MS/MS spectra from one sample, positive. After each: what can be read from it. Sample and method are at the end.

add_spectrum(spectrum="S1", precursor_mz=462.2664, z="1+", data={462.2693: (89.7, "C26H40NO4S+ (precursor)"), 337.2520: (96.8, "C24H33O+"), 319.2411: (53.4, "C24H31+"), 227.1792: (19.4, "C17H23+"), 227.1431: (39.8, "C16H19O+"), 213.1640: (21.2, "C16H21+"), 209.1322: (47.9, "C16H17+"), 208.0633: (25.7, "C7H14NO4S+"), 199.1474: (21.5, "C15H19+"), 126.0218: (100.0, "C2H8NO3S+")})
Call: Tentative composition C26H40NO4S+. Observed at 4.1 min.

add_spectrum(spectrum="S2", precursor_mz=311.1459, z="1+", data={311.1458: (100.0, "C14H24NaO6+ (precursor)"), 293.2109: 24.0, 275.2009: 9.3, 251.1246: (10.2, "C12H20NaO4+ (C2H4O2 lost)"), 121.1010: (9.7, "C9H13+"), 111.0805: (24.8, "C7H11O+"), 95.0854: (15.7, "C7H11+"), 93.0695: (7.9, "C7H9+"), 83.0856: (17.1, "C6H11+"), 81.0700: (18.3, "C6H9+")})
Call: Tentative composition C14H24NaO6+. Observed at 4.2 min.

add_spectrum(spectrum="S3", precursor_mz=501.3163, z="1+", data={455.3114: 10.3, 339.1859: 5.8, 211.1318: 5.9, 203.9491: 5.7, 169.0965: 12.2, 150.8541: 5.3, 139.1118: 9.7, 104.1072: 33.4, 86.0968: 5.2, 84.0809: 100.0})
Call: Precursor loses CH2O2 to 455.3114. Tentative formulas, best first: C25H45N2O8+ (81% of fragment height). Top candidate: [M+H]+ of C25H44N2O8. Under C25H45N2O8+: assigned ions: 455.3114 C24H43N2O6+, 211.1318 C12H19O3+, 169.0965 C8H13N2O2+, 139.1118 C9H15O+, 104.1072 C5H14NO+, 86.0968 C5H12N+, 84.0809 C5H10N+. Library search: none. Observed at 4.2 min.

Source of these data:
Organism or sample type: Mus musculus
MS platform: Q Exactive
Extract: methanol-water (1:1)
Latitude and longitude as deposited: 42.06 N, 87.67 W
Treatment: BBS (control)
Material: stool
Sleep: sleep deprivation
Time: post stress
Strain: C57BL/6N
Method: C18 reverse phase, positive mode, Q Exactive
Title: ONR Primary - Stool
